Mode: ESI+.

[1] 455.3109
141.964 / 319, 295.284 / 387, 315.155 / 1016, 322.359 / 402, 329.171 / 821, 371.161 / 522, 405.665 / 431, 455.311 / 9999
Best ion formula, uncertain: C27H44NaO4+. tR 86.6 min.

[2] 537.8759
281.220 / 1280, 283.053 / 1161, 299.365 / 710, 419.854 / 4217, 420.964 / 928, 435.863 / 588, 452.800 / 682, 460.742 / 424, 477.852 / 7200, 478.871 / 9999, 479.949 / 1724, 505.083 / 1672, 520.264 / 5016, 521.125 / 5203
Likely inorganic or metal-containing ion. This scan alone may not settle the call. tR 86.7 min.

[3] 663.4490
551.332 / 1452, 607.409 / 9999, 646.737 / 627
The ion is C42H64O4P+. This scan alone may not settle the call. tR 86.7 min.

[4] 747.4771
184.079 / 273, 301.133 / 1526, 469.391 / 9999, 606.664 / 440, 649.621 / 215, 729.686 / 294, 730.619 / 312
Best ion formula, uncertain: C44H68NaO8+. This scan alone may not settle the call. tR 86.8 min.

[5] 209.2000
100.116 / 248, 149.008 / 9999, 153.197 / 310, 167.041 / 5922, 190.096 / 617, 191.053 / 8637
Likely siloxane background ion. This scan alone may not settle the call. tR 86.8 min.

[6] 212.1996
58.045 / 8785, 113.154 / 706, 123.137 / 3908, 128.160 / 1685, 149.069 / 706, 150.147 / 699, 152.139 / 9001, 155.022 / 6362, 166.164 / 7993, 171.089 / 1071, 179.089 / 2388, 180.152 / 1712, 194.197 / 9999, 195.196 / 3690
Best ion formula, uncertain: C13H26NO+. This scan alone may not settle the call. Much of the strong signal is not assigned to this ion. tR 86.8 min.

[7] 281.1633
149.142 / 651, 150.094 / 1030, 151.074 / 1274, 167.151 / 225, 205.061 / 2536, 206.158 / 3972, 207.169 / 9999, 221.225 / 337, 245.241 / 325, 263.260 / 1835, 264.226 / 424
Best ion formula, uncertain: C18H21N2O+. This scan alone may not settle the call. Much of the strong signal is not assigned to this ion. tR 87.0 min.

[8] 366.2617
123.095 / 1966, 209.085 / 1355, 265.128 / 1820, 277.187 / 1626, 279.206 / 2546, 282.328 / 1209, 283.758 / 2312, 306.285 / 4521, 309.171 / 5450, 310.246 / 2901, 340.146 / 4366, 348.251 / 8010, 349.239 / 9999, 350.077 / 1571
Best ion formula, uncertain: C21H36NO4+. tR 87.0 min.

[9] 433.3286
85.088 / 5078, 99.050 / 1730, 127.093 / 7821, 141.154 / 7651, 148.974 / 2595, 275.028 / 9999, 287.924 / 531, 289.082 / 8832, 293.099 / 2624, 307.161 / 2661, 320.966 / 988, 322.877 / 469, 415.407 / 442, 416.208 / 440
Best ion formula, uncertain: C27H45O4+. This scan alone may not settle the call. Much of the strong signal is not assigned to this ion. tR 87.1 min.

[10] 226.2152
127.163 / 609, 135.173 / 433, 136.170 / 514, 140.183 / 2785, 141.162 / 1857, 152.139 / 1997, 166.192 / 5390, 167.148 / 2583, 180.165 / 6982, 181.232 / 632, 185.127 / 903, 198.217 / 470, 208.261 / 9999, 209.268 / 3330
Best ion formula, uncertain: C14H28NO+. Another ion of the same compound would help confirm this. Much of the strong signal is not assigned to this ion. tR 87.1 min.

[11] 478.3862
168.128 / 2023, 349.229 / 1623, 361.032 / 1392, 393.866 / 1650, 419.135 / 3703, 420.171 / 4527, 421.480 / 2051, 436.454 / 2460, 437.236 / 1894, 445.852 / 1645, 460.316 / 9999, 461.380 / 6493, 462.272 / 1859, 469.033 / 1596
Best ion formula, uncertain: C29H52NO4+. tR 87.2 min.

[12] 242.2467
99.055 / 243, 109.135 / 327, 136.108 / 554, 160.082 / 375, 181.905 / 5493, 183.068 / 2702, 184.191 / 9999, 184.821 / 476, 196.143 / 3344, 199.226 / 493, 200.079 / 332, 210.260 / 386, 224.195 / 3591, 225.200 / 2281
Best ion formula, uncertain: C15H32NO+. This scan alone may not settle the call. Much of the strong signal is not assigned to this ion. tR 87.2 min.

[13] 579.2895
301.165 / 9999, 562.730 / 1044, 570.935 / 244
Best ion formula, uncertain: C30H39N6O6+. tR 87.5 min.

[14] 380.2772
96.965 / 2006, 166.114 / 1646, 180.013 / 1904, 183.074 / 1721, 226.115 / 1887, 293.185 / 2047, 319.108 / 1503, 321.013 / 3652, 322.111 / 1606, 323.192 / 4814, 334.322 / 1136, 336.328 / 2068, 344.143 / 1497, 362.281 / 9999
Best ion formula, uncertain: C22H38NO4+. This scan alone may not settle the call. tR 87.5 min.

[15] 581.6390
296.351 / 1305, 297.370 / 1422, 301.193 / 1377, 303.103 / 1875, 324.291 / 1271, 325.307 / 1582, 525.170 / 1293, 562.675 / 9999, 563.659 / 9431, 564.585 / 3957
Likely inorganic or metal-containing ion. This scan alone may not settle the call. tR 87.6 min.

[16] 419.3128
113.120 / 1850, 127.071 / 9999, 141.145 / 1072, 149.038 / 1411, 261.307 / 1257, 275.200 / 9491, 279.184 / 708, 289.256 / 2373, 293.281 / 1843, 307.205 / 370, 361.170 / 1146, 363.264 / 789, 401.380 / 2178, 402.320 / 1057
Best ion formula, uncertain: C26H43O4+. Much of the strong signal is not assigned to this ion. tR 87.7 min.

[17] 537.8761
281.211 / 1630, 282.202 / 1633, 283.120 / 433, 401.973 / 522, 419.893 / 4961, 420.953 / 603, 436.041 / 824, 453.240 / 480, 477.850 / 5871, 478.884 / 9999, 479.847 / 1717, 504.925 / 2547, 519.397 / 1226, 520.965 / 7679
Likely inorganic or metal-containing ion. tR 87.7 min.

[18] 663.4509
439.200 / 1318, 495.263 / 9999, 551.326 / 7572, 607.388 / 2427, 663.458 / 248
[M+H]+ of C42H63O4P; probably Tris(2,4-di-tert-butylphenyl)phosphate, CC(C)(C)c1ccc(OP(=O)(Oc2ccc(C(C)(C)C)cc2C(C)(C)C)Oc2ccc(C(C)(C)C)cc2C(C)(C)C)c(C(C)(C)C)c1 or a near isomer. tR 87.8 min.
Ranked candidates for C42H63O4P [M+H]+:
- Tris(2,4-di-tert-butylphenyl)phosphate, CC(C)(C)c1ccc(OP(=O)(Oc2ccc(C(C)(C)C)cc2C(C)(C)C)Oc2ccc(C(C)(C)C)cc2C(C)(C)C)c(C(C)(C)C)c1: 0.43
- tris(3,5-ditert-butylphenyl) phosphate, CC(C)(C)c1cc(OP(=O)(Oc2cc(C(C)(C)C)cc(C(C)(C)C)c2)Oc2cc(C(C)(C)C)cc(C(C)(C)C)c2)cc(C(C)(C)C)c1: 0.04
- other: 0.53

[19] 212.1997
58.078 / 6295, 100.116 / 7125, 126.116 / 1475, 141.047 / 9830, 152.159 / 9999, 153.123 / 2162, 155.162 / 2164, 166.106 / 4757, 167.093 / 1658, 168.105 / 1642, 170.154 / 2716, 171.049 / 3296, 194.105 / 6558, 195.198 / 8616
Best ion formula, uncertain: C13H26NO+. Much of the strong signal is not assigned to this ion. tR 87.9 min.

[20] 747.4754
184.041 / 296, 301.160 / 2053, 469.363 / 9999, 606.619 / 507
Best ion formula, uncertain: C44H68NaO8+. tR 88.1 min.

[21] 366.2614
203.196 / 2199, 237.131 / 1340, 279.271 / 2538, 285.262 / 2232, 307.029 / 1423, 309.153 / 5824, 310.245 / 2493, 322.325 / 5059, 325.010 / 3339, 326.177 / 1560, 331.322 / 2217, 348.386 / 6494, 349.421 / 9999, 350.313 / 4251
Best ion formula, uncertain: C21H36NO4+. This scan alone may not settle the call. Much of the strong signal is not assigned to this ion. tR 88.1 min.

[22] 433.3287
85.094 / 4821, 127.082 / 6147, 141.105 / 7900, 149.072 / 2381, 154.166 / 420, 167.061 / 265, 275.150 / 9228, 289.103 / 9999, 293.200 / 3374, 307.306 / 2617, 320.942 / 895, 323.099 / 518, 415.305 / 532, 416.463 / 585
Best ion formula, uncertain: C27H45O4+. This scan alone may not settle the call. Much of the strong signal is not assigned to this ion. tR 88.1 min.

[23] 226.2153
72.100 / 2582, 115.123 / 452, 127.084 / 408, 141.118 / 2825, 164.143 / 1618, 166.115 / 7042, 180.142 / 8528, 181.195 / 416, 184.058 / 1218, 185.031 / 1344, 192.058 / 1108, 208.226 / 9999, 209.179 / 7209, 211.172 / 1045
Best ion formula, uncertain: C14H28NO+. Another ion of the same compound would help confirm this. Much of the strong signal is not assigned to this ion. tR 88.2 min.

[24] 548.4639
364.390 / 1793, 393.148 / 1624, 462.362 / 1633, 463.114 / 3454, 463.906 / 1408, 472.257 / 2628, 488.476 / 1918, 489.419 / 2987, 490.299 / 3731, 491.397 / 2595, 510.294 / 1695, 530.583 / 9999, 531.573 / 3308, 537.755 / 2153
Best ion formula, uncertain: C34H62NO4+. This scan alone may not settle the call. tR 88.2 min.

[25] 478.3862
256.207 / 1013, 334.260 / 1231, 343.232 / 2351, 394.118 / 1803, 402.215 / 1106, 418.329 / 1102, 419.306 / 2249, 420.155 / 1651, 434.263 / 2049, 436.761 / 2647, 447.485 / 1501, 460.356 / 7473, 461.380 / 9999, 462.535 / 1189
Best ion formula, uncertain: C29H52NO4+. This scan alone may not settle the call. tR 88.3 min.

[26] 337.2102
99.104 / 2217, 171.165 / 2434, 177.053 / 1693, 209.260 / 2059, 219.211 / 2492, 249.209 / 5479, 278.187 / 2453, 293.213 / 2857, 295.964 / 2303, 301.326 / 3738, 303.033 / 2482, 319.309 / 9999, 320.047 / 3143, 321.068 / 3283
Best ion formula, uncertain: C18H29N2O4+. tR 88.3 min.

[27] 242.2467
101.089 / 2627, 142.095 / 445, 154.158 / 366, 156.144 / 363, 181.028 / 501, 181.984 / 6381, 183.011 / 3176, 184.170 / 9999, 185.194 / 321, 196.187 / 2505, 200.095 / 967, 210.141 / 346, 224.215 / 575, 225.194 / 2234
Best ion formula, uncertain: C15H32NO+. This scan alone may not settle the call. tR 88.3 min.

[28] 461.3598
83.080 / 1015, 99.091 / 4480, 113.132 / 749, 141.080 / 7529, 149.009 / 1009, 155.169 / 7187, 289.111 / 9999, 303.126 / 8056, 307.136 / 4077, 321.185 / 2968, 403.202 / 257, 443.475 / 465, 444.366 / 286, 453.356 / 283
Best ion formula, uncertain: C29H49O4+. Another ion of the same compound would help confirm this. Much of the strong signal is not assigned to this ion. tR 88.6 min.

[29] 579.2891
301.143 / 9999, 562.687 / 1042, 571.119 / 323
Best ion formula, uncertain: C32H44NaO8+. tR 88.6 min.

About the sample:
Source: Homo sapiens
Acquired on: LTQ Orbitrap Velos
Preparation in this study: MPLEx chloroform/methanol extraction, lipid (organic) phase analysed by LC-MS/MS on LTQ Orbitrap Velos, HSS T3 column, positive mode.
Treatment: icMERS-CoV infection
Material: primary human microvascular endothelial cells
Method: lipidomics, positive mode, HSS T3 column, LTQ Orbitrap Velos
Time: 36 h
Extract: MPLEx chloroform phase (lipids)
Study: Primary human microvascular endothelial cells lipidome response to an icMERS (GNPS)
